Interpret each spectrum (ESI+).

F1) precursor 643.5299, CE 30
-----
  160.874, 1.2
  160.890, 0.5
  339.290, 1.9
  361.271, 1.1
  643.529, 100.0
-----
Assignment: Ion C39H72NaO5+, likely [M+Na]+ of C39H72O5; structure open. Observed at 426 s.

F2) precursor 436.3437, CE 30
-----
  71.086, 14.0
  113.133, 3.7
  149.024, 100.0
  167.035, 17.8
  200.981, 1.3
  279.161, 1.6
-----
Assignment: Ion C26H46NO4+, likely [M+NH4]+ of C26H42O4; structure open. Likely class: Benzene and substituted derivatives. Confidence 0.93. Observed at 432 s.
Ranked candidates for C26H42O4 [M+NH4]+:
- 11% Dinonyl phthalate, CCCCCCCCCOC(=O)c1ccccc1C(=O)OCCCCCCCCC
- 5% Octyl decyl phthalate, CCCCCCCCCCOC(=O)c1ccccc1C(=O)OCCCCCCCC
- 4% 1-O-heptyl 2-O-undecyl benzene-1,2-dicarboxylate, CCCCCCCCCCCOC(=O)c1ccccc1C(=O)OCCCCCCC
- 3% bis(2-ethylheptyl) benzene-1,2-dicarboxylate, CCCCCC(CC)COC(=O)c1ccccc1C(=O)OCC(CC)CCCCC
- 77% none of these
Annotated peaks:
- 167.035 C8H7O4+
- 149.024 C8H5O3+
- 71.086 C5H11+

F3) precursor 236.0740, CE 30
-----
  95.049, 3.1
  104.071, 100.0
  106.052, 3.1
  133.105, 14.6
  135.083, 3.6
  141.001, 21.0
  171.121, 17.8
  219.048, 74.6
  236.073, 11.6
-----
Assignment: Ion formula probably C12H14NO2S+. Another ion of the same compound would help confirm this. Confidence 0.61. Observed at 430 s.
Annotated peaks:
- 236.073 C12H14NO2S+ (precursor)
- 219.048 C12H11O2S+ (loss of NH3)
- 141.001 C6H5O2S+ (loss of C6H9N)

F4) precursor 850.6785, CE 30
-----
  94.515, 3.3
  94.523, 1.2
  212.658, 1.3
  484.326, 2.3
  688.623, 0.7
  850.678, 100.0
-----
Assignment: The ion is C48H93NNaO9+. Another ion of the same compound would help confirm this. Observed at 452 s.

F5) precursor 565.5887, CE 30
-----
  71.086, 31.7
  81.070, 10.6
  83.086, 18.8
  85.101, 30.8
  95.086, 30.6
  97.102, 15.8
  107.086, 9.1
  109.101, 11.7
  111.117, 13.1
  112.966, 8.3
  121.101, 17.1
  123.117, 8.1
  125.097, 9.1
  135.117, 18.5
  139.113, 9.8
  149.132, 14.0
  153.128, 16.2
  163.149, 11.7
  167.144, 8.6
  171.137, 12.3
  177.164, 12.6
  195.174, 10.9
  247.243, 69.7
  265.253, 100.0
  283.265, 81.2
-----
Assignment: Low-mass fragments fit 167.144 C11H19O+, 163.149 C12H19+, 153.128 C10H17O+, 135.117 C10H15+, 125.097 C8H13O+, 123.117 C9H15+, 121.101 C9H13+, 111.117 C8H15+, 109.101 C8H13+, 107.086 C8H11+, 97.102 C7H13+, 95.086 C7H11+, 85.101 C6H13+, 83.086 C6H11+, 81.070 C6H9+, 71.086 C5H11+. No formula scored well. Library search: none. Observed at 427 s.

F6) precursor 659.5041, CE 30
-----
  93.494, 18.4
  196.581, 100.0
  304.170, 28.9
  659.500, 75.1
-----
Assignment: The ion is C39H72KO5+. Another ion of the same compound would help confirm this. Some main peaks are unassigned, so the spectrum may be mixed. Observed at 427 s.

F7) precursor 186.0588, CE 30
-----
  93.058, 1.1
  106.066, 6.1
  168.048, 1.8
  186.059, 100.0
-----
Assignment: Ion formula probably C8H12NO2S+. The call may need more than this one scan. Confidence 0.74. Observed at 430 s.
Annotated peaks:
- 186.059 C8H12NO2S+ (precursor)
- 168.048 C8H10NOS+ (loss of H2O)
- 106.066 C7H8N+ (loss of CH4O2S)
- 93.058 C6H7N+•

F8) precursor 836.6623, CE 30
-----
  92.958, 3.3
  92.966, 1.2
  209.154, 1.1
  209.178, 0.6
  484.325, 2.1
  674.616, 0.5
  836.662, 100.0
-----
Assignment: The ion is C47H91NNaO9+. Another ion of the same compound would help confirm this. Observed at 436 s.

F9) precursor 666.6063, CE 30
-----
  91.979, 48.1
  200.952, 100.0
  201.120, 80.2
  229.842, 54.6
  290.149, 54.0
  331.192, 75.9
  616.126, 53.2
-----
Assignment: Ion formula probably C41H80NO5+. A better scan would help confirm this. Some main peaks are unassigned, so the spectrum may be mixed. Observed at 426 s.

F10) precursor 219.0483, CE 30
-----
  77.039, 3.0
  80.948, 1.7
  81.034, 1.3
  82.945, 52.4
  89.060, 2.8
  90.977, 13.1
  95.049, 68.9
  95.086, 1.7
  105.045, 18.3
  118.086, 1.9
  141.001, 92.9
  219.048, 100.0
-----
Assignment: [M+H]+ of C12H10O2S, probably Diphenylsulfone, O=S(=O)(c1ccccc1)c1ccccc1. Confidence 0.86. Observed at 430 s.
Ranked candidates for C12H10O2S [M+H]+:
- 86% Diphenylsulfone, O=S(=O)(c1ccccc1)c1ccccc1
- 14% none of these
Annotated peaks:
- 219.048 C12H11O2S+ (precursor)
- 141.001 C6H5O2S+ from *S(=O)(=O)c1ccccc1
- 95.049 C6H7O+

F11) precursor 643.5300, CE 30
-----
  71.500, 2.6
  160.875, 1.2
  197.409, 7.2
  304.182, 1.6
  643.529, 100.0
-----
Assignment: The ion is C39H72NaO5+. A better scan would help confirm this. Observed at 430 s.

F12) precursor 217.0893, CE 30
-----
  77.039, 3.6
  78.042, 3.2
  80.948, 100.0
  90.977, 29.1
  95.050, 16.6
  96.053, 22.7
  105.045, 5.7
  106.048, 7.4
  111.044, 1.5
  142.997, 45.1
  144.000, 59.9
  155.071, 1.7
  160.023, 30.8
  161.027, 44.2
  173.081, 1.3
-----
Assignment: Losses from the precursor: C4H8 to 161.027. Low-mass fragments fit 95.050 C6H7O+. No formula scored well. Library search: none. Observed at 440 s.

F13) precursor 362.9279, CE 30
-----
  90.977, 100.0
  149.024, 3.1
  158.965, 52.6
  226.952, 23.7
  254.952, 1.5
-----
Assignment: Reads as salt cluster ion (C5H5O10Na6+). Confidence 0.94. Observed at 443 s.

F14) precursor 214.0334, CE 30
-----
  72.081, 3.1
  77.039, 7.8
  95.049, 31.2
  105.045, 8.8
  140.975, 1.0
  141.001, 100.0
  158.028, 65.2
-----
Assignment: No formula scored well. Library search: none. The spectrum may be mixed. Observed at 434 s.

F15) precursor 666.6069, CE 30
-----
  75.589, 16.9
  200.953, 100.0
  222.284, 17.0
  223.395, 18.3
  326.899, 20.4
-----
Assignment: Ion formula probably C41H80NO5+. A better scan would help confirm this. Some main peaks are unassigned, so the spectrum may be mixed. Observed at 429 s.

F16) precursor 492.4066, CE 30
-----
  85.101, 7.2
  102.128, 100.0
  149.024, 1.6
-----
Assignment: Ion formula probably C30H54NO4+. Confidence 0.81. Observed at 431 s.
Annotated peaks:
- 85.101 C6H13+

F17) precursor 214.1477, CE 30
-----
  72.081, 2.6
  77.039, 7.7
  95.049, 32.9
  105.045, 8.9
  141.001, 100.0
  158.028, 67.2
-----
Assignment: No formula scored well. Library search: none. The spectrum may be mixed. Observed at 449 s.

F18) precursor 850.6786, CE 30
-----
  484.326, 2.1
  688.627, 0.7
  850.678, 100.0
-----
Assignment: Probably HexCer 42:1;O3, C48H93NO9, as [M+Na]+. Another ion of the same compound would help confirm this. Confidence 0.84. Observed at 455 s.
Annotated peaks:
- 850.678 C48H93NNaO9+ (precursor)
- 688.627 C44H82NO4+
- 484.326 C24H47NNaO7+

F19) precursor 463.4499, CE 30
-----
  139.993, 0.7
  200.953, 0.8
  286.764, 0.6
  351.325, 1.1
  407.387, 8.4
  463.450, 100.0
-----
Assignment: Ion formula probably C27H55N6+. Confidence 0.68. Observed at 432 s.
Ranked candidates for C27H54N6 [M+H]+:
- 35% CCCCN(CCCC)c1nc(N(CCCC)CCCC)nc(N(CCCC)CCCC)n1
- 65% none of these
Annotated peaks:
- 463.450 C27H55N6+ (precursor)
- 407.387 C23H47N6+ (loss of C4H8)
- 351.325 C19H39N6+

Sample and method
Source: Homo sapiens
Acquired on: Thermo Q Exactive Plus Orbitrap
Sample: method: CSH, positive mode; time: time point 15; material: jejunum lumen supernatant; factor: Time point 15
Data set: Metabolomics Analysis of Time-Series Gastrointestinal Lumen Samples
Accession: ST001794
